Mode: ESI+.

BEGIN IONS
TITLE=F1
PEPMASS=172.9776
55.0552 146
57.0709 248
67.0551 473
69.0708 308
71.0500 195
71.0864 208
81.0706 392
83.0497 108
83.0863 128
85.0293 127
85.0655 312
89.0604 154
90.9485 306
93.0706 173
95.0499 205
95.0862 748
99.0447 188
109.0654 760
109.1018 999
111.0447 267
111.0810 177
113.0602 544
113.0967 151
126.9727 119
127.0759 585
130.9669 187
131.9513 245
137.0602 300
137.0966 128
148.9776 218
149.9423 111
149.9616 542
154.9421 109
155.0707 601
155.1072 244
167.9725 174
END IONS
Losses from the precursor: C2H2O to 130.9669, CH2O2 to 126.9727. No formula scored well. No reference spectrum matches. Observed at 8.2 min.

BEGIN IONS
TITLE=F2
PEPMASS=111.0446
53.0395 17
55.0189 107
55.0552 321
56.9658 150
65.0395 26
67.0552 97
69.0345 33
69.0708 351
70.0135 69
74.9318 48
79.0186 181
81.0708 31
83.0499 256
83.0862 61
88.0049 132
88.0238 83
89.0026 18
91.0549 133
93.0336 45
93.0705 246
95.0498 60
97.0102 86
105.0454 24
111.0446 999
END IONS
Ion formula probably C6H7O2+. Possibly formed in the source. Observed at 8.3 min.

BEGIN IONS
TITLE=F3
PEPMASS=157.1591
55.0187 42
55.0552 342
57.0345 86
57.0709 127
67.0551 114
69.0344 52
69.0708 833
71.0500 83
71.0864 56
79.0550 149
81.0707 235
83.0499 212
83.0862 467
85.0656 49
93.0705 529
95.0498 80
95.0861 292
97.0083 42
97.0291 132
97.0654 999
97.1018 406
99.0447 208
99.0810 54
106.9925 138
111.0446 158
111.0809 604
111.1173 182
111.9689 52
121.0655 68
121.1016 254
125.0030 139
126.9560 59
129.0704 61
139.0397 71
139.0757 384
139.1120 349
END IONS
The ion is C10H21O+. Some main peaks are unassigned, so the spectrum may be mixed. Observed at 8.3 min.

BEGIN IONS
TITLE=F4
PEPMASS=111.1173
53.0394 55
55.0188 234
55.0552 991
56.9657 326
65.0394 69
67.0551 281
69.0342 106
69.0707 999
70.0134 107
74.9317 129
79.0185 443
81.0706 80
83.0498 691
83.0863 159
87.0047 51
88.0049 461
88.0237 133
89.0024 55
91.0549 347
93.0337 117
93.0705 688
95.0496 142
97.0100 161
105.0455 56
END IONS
The ion is C8H15+. Observed at 8.2 min.

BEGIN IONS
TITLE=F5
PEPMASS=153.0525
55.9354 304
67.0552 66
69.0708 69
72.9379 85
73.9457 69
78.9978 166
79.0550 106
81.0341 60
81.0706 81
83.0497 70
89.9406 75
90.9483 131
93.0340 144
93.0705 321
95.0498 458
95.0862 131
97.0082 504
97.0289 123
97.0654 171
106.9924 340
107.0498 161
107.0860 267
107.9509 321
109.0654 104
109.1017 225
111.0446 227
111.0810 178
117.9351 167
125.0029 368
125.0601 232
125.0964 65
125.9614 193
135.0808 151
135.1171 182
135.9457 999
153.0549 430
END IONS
Ion formula probably C6H10NaO3+. This ion alone may not settle the call. Some main peaks are unassigned, so the spectrum may be mixed. Observed at 8.2 min.

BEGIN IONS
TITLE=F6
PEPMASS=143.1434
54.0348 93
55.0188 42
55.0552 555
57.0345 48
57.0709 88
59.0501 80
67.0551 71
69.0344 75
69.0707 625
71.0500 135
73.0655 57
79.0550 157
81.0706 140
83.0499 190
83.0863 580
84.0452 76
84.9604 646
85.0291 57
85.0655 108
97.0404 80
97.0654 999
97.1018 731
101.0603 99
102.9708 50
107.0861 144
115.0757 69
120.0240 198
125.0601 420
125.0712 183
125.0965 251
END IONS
C9H19O+; most likely C9H18O as [M+H]+. No structure assigned. Some main peaks are unassigned, so the spectrum may be mixed. Observed at 8.2 min.

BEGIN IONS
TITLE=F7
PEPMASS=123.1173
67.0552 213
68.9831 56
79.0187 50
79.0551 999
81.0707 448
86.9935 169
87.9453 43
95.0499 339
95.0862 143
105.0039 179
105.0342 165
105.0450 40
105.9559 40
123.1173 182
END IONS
The ion is C9H15+. This scan alone may not settle the call. Observed at 8.2 min.
Annotated peaks: 123.1173 = precursor; 95.0862 = C7H11+ (C2H4 lost); 81.0707 = C6H9+ (C3H6 lost); 79.0551 = C6H7+ (C3H8 lost); 67.0552 = C5H7+ (C4H8 lost)

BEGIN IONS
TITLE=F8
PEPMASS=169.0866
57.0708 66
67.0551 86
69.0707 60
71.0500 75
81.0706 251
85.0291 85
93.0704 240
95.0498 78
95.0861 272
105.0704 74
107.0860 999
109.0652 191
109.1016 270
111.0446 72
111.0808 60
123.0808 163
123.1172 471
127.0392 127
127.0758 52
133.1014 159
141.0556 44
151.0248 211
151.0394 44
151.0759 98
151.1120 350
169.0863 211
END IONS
C9H13O3+; most likely C9H12O3 as [M+H]+. No structure assigned. Observed at 8.2 min.
Annotated peaks: 169.0863 = precursor; 151.0759 = C9H11O2+ (H2O lost); 141.0556 = C7H9O3+ (C2H4 lost); 127.0758 = C7H11O2+ (C2H2O lost); 127.0392 = C6H7O3+ (C3H6 lost); 111.0808 = C7H11O+ (C2H2O2 lost); 111.0446 = C6H7O2+ (C3H6O lost); 109.0652 = C7H9O+ (C2H4O2 lost); 107.0860 = C8H11+ (CH2O3 lost); 105.0704 = C8H9+ (CH2O2 + H2O lost); 95.0861 = C7H11+ (C2H2O3 lost); 95.0498 = C6H7O+ (C3H6O2 lost); 93.0704 = C7H9+ (C2H4O3 lost); 85.0291 = C4H5O2+ (C5H8O lost); 81.0706 = C6H9+ (C3H4O3 lost); 71.0500 = C4H7O+ (C5H6O2 lost); 69.0707 = C5H9+; 67.0551 = C5H7+; 57.0708 = C4H9+

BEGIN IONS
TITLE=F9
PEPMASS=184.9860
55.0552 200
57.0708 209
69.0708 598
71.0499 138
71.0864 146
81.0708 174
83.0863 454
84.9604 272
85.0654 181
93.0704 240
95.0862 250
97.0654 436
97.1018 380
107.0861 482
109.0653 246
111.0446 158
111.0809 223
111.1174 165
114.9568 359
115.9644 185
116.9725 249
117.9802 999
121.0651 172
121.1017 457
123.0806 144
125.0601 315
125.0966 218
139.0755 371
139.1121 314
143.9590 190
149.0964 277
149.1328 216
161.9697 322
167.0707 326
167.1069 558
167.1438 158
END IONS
Reads as inorganic or metal-containing ion. This scan alone may not settle the call. Observed at 8.3 min.

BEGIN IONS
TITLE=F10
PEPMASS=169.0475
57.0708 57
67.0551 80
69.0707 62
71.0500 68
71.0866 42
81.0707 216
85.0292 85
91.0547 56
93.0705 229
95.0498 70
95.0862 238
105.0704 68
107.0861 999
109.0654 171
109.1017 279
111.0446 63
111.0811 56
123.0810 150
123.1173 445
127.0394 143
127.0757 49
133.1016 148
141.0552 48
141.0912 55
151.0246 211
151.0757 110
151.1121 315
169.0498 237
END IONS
Ion formula probably C6H10NaO4+. This ion alone may not settle the call. Some main peaks are unassigned, so the spectrum may be mixed. Observed at 8.2 min.

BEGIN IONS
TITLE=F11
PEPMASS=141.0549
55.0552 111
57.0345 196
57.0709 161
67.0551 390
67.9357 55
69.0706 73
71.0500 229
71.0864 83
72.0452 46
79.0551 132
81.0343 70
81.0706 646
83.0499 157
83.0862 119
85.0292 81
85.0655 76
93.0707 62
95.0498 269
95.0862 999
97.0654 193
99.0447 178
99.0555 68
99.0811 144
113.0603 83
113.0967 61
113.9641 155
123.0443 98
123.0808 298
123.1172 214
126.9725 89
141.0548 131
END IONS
The ion is C7H9O3+. Observed at 8.2 min.
Annotated peaks: 141.0548 = precursor; 123.0443 = C7H7O2+ (H2O lost); 113.0603 = C6H9O2+ (CO lost); 99.0447 = C5H7O2+ (C2H2O lost); 97.0654 = C6H9O+ (CO2 lost); 95.0498 = C6H7O+ (CH2O2 lost); 85.0655 = C5H9O+ (C2O2 lost); 85.0292 = C4H5O2+ (C3H4O lost); 83.0499 = C5H7O+ (C2H2O2 lost); 81.0343 = C5H5O+ (C2H4O2 lost); 79.0551 = C6H7+ (CH2O3 lost); 71.0500 = C4H7O+ (C3H2O2 lost); 69.0706 = C5H9+ (C2O3 lost); 67.0551 = C5H7+ (C2H2O3 lost); 57.0709 = C4H9+ (C3O3 lost); 57.0345 = C3H5O+ (C4H4O2 lost); 55.0552 = C4H7+ (C3H2O3 lost)

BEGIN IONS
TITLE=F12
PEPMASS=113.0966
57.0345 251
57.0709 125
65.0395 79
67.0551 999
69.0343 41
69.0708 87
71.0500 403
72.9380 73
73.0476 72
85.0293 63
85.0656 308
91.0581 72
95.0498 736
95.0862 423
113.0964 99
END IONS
C7H13O+; most likely C7H12O as [M+H]+. No structure assigned. Observed at 8.3 min.
Chance of each structure for C7H12O [M+H]+: 4-Heptenal, CCC=CCCC=O, p=0.08; 1-Hepten-3-one, C=CC(=O)CCCC, p=0.04; 3-ethylpenta-1,4-dien-3-ol, C=CC(O)(C=C)CC, p=0.04; 1,6-Heptadien-4-ol, C=CCC(O)CC=C, p=0.03; none of these, p=0.81
Annotated peaks: 113.0964 = precursor; 95.0862 = C7H11+ (H2O lost); 85.0656 = C5H9O+ (C2H4 lost); 71.0500 = C4H7O+ (C3H6 lost); 69.0708 = C5H9+ (C2H4O lost); 69.0343 = C4H5O+ (C3H8 lost); 67.0551 = C5H7+ (C2H6O lost); 65.0395 = C5H5+ (C2H8O lost); 57.0709 = C4H9+ (C3H4O lost); 57.0345 = C3H5O+ (C4H8 lost)

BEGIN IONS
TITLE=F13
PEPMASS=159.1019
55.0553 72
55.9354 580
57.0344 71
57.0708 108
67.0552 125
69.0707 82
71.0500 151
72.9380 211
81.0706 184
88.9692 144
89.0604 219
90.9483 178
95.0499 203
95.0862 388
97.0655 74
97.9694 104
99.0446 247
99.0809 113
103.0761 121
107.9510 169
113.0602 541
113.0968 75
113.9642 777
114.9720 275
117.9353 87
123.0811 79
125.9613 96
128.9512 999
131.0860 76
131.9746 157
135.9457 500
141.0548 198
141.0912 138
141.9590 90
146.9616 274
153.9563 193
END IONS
C8H15O3+; most likely C8H14O3 as [M+H]+. No structure assigned. Some main peaks are unassigned, so the spectrum may be mixed. Observed at 8.2 min.

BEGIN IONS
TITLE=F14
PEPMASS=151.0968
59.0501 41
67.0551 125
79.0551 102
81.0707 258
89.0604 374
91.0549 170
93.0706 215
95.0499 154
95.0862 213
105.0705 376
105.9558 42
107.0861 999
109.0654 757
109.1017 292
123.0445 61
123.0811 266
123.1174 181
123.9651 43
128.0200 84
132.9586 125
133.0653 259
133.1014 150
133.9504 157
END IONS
C6H15O4+; most likely C6H14O4 as [M+H]+. No structure assigned. Some main peaks are unassigned, so the spectrum may be mixed. Observed at 8.3 min.

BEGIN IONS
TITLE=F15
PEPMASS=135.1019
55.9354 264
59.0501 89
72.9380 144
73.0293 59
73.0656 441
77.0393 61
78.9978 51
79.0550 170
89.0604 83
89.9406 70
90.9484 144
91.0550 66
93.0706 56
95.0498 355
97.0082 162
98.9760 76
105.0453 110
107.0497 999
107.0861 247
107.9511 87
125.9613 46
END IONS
C6H15O3+; most likely C6H14O3 as [M+H]+. No structure assigned. Some main peaks are unassigned, so the spectrum may be mixed. Observed at 8.2 min.

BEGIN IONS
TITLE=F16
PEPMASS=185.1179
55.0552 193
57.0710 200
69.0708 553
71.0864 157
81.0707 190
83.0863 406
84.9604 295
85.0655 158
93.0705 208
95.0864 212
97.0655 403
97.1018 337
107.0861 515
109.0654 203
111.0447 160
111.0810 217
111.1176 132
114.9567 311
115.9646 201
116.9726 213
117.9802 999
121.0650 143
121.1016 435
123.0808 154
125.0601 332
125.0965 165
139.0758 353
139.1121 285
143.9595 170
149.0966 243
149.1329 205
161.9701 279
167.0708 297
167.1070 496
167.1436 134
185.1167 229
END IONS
C10H17O3+; most likely C10H16O3 as [M+H]+. No structure assigned. Observed at 8.2 min.
Annotated peaks: 185.1167 = precursor; 167.1070 = C10H15O2+ (H2O lost); 149.0966 = C10H13O+ (2 H2O lost); 139.1121 = C9H15O+ (CH2O2 lost); 139.0758 = C8H11O2+ (C2H6O lost); 125.0965 = C8H13O+ (C2H4O2 lost); 125.0601 = C7H9O2+ (C3H8O lost); 121.1016 = C9H13+ (CH2O2 + H2O lost); 121.0650 = C8H9O+ (C2H8O2 lost); 111.1176 = C8H15+ (C2H2O3 lost); 111.0810 = C7H11O+ (C3H6O2 lost); 111.0447 = C6H7O2+ (C4H10O lost); 109.0654 = C7H9O+ (C3H8O2 lost); 107.0861 = C8H11+ (C2H6O3 lost); 97.1018 = C7H13+ (C3H4O3 lost); 97.0655 = C6H9O+ (C4H8O2 lost); 95.0864 = C7H11+ (C3H6O3 lost); 93.0705 = C7H9+ (C3H8O3 lost); 85.0655 = C5H9O+; 83.0863 = C6H11+; 81.0707 = C6H9+; 71.0864 = C5H11+; 69.0708 = C5H9+; 57.0710 = C4H9+; 55.0552 = C4H7+

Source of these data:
Source given for the study: C57BL/6
Mass spectrometer: Q-Exactive
Study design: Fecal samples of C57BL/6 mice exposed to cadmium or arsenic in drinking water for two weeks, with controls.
Method: nanoLC Q-Exactive positive DDA
Dataset: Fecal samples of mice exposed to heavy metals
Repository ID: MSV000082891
